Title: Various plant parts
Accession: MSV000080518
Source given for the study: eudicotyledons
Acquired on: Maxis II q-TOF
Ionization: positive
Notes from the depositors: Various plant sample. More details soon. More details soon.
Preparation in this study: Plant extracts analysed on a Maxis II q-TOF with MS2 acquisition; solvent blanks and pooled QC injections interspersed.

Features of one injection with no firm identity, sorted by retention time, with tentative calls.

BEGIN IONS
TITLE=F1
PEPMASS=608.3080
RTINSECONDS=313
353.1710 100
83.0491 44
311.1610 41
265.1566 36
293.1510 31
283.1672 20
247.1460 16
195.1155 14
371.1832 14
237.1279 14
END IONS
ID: Ion C31H46NO11+, likely [M+NH4]+ of C31H42O11; structure open.

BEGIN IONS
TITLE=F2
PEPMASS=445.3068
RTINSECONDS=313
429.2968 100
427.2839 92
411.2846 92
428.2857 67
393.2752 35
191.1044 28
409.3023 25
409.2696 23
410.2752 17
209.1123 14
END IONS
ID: Unassigned.

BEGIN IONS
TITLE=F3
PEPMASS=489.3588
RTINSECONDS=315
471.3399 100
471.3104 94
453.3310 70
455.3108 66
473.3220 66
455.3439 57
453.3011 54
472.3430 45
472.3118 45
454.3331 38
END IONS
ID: Unassigned.

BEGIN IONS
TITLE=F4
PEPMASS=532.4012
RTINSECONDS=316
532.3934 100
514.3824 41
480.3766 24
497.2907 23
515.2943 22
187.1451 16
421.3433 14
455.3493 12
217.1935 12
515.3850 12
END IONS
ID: Unassigned.

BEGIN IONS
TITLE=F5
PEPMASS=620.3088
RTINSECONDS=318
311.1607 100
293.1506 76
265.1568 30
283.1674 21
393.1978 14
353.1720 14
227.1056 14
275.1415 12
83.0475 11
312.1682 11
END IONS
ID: Best ion formula, uncertain: C32H46NO11+. Another ion of the same compound would help confirm this. Some main peaks are unassigned, so the spectrum may be mixed.

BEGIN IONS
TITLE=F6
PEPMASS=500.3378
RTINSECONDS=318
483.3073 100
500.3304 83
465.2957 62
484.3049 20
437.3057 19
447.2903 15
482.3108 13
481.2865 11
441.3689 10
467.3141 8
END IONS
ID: Neutral losses: NH3 to 483.3073.

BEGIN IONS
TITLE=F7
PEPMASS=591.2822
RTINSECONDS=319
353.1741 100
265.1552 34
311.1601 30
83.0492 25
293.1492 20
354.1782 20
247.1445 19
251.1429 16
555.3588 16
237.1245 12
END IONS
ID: Unassigned.

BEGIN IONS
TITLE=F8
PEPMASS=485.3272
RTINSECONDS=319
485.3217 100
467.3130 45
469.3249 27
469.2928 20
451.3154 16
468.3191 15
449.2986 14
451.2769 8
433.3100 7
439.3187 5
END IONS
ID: Neutral losses: H2O to 467.3130, CH2O2 to 439.3187.

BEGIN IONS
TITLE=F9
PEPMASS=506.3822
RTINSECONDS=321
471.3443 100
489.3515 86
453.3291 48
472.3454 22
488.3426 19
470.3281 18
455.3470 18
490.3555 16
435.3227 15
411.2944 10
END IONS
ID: Neutral losses: NH3 to 489.3515, H2O + NH3 to 471.3443.

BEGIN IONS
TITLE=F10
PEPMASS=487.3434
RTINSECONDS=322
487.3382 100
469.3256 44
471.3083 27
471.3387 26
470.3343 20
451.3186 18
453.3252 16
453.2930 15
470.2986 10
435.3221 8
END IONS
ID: Neutral losses: 2 H2O to 451.3186.

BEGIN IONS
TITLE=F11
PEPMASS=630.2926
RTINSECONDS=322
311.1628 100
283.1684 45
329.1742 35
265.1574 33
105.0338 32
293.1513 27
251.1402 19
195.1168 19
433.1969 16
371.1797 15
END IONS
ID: Ion C33H44NO11+, likely [M+NH4]+ of C33H40O11; structure open.
Chance of each structure for C33H40O11 [M+NH4]+: C=C1C(OC(C)=O)C(O)C(=O)C(C)(C)C=CC(C)C(=O)C2(OC(C)=O)CC(C)C(OC(=O)c3ccccc3)C2C1OC(C)=O 0.08; C=C1C(O)C(OC(=O)c2ccccc2)C2OC2(C)CCC2C(C(OC(C)=O)C(C=C(C)C)OC(C)=O)=COC(OC(C)=O)C12 0.06; other 0.86
Annotated peaks: m/z 105.0338 C7H5O+; m/z 195.1168 C15H15+; m/z 265.1574 C19H21O+; m/z 283.1684 C19H23O2+; m/z 311.1628 C20H23O3+; m/z 329.1742 C20H25O4+; m/z 433.1969 C19H31NO10+•

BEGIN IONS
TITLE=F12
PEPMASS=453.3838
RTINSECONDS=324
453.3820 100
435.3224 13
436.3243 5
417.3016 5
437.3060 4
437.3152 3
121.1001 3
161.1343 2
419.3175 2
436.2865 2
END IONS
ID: No confident match or formula.

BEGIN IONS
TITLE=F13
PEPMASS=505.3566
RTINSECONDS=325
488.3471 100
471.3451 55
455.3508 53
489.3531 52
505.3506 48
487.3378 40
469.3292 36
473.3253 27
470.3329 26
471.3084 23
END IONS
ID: Best ion formula, uncertain: C30H49O6+.

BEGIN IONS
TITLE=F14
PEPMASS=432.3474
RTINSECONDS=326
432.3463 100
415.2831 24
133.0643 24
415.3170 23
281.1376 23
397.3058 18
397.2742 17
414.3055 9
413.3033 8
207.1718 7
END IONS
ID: Unknown.

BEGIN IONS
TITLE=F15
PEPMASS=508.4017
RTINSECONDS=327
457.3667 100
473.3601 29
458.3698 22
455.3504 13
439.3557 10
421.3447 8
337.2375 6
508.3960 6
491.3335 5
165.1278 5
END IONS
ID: Ion C30H54NO5+, likely [M+NH4]+ of C30H50O5; structure open.

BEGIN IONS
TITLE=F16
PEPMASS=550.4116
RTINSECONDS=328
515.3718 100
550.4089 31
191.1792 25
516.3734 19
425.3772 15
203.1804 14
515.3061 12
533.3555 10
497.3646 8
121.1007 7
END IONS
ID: Best ion formula, uncertain: C32H56NO6+.
Annotated peaks: m/z 425.3772 C30H49O+ (C2H7NO5 lost); m/z 497.3646 C32H49O4+ (2 H2O + NH3 lost); m/z 515.3718 C32H51O5+ (H2O + NH3 lost); m/z 550.4089 C32H56NO6+ precursor

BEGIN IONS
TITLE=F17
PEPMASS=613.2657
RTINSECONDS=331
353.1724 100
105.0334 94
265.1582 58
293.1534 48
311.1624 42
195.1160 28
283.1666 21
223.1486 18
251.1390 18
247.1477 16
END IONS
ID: Best ion formula, uncertain: C33H41O11+.
Annotated peaks: m/z 105.0334 C7H5O+; m/z 195.1160 C15H15+; m/z 223.1486 C17H19+; m/z 247.1477 C19H19+; m/z 265.1582 C19H21O+; m/z 293.1534 C20H21O2+; m/z 311.1624 C20H23O3+

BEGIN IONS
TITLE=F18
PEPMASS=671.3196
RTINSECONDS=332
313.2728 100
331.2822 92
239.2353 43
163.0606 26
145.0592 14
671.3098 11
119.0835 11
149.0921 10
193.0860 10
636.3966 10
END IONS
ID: Composition C35H47N2O11+; not identified further. Another ion of the same compound would help confirm this.

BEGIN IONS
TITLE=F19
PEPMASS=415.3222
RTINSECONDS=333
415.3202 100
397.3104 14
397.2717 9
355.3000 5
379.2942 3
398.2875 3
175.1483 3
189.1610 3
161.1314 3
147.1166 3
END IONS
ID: Composition C27H43O3+; not identified further.

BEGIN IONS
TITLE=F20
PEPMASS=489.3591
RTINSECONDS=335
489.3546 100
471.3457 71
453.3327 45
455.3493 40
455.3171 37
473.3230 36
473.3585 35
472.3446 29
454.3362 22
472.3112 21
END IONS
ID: Best ion formula, uncertain: C30H49O5+. This scan alone may not settle the call.

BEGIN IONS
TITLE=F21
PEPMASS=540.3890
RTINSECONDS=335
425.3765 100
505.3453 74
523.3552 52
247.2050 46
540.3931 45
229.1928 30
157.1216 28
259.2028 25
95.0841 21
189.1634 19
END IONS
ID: Best ion formula, uncertain: C30H54NO7+. This scan alone may not settle the call.

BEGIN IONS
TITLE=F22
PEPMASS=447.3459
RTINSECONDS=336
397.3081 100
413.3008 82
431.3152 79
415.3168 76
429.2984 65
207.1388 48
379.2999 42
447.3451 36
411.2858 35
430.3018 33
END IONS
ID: Best ion formula, uncertain: C28H47O4+. The call may need more than this one scan.

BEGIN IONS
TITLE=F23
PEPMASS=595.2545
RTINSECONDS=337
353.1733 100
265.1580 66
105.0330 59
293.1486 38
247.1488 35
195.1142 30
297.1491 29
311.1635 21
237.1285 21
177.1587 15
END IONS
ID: Best ion formula, uncertain: C33H39O10+.
Chance of each structure: C=C1C(=O)CC(OC(C)=O)C2(C)C(OC(C)=O)C(OC(=O)c3ccccc3)C3=C(C)C4CC3(C(OC(C)=O)C12)C(C)(C)O4 as [M+H]+ 0.17; C=C1C(=O)CC(OC(C)=O)C2(C)C(OC(C)=O)C(OC(=O)c3ccccc3)C3=C(C)C(O)CC3(C(C)(C)O)C(OC(C)=O)C12 as [M+H-H2O]+ 0.03; other 0.80
Annotated peaks: m/z 105.0330 C7H5O+; m/z 237.1285 C17H17O+; m/z 247.1488 C19H19+; m/z 265.1580 C19H21O+; m/z 297.1491 C19H21O3+; m/z 311.1635 C20H23O3+; m/z 353.1733 C22H25O4+

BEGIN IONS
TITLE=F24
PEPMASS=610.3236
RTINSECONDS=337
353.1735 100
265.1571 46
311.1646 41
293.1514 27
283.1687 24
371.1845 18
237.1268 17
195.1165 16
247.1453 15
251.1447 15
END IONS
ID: Ion C31H48NO11+, likely [M+NH4]+ of C31H44O11; structure open.

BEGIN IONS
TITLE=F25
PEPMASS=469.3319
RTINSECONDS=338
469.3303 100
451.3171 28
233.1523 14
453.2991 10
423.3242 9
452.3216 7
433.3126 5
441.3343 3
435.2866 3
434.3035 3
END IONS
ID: Composition C30H45O4+; not identified further.

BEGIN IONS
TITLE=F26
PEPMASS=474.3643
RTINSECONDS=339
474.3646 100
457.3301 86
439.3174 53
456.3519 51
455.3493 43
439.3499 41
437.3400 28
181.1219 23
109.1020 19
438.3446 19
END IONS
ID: Neutral losses: H2O to 456.3519. Small ions: 109.1020 C8H13+.

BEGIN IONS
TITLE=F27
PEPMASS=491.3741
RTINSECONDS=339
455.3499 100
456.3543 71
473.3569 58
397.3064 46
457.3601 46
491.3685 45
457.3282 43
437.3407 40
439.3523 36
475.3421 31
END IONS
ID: Best ion formula, uncertain: C30H51O5+. Another ion of the same compound would help confirm this.

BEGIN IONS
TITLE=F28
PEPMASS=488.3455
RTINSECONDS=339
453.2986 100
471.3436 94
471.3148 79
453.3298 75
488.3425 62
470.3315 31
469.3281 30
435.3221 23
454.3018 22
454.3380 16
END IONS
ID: Composition C30H47O5+; not identified further. The selected precursor is its M+1 isotope peak.

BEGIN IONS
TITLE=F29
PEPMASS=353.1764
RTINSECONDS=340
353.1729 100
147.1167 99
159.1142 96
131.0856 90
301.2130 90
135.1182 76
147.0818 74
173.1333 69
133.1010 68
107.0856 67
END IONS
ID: Best ion formula, uncertain: C22H25O4+. Some main peaks are unassigned, so the spectrum may be mixed.

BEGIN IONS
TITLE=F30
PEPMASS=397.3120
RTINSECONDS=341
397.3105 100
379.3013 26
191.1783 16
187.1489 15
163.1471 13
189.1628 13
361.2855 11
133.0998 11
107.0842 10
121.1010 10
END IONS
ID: Composition C27H41O2+; not identified further.

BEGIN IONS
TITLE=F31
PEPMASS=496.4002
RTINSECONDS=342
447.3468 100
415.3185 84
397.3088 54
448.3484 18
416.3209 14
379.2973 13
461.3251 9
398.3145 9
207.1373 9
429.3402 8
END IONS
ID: Ion C29H54NO5+, likely [M+NH4]+ of C29H50O5; structure open.
Annotated peaks: m/z 207.1373 C13H19O2+; m/z 379.2973 C27H39O+ (C2H15NO4 lost); m/z 397.3088 C27H41O2+ (C2H13NO3 lost); m/z 415.3185 C27H43O3+ (C2H11NO2 lost); m/z 447.3468 C28H47O4+ (CH7NO lost)

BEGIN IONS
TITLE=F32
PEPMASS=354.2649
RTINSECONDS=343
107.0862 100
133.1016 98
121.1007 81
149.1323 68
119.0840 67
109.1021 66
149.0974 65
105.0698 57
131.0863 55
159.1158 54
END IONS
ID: Ion C20H36NO4+, likely [M+NH4]+ of C20H32O4; structure open.
Annotated peaks: m/z 105.0698 C8H9+; m/z 107.0862 C8H11+; m/z 109.1021 C8H13+; m/z 131.0863 C10H11+

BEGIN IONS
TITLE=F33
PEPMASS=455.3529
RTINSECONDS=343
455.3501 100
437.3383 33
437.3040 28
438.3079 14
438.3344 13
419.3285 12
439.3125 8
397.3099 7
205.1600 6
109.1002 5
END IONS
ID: Composition C30H47O3+; not identified further.

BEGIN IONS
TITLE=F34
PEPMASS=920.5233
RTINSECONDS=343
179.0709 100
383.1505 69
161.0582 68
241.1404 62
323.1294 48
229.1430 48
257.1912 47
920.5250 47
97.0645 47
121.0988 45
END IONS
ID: Unknown.
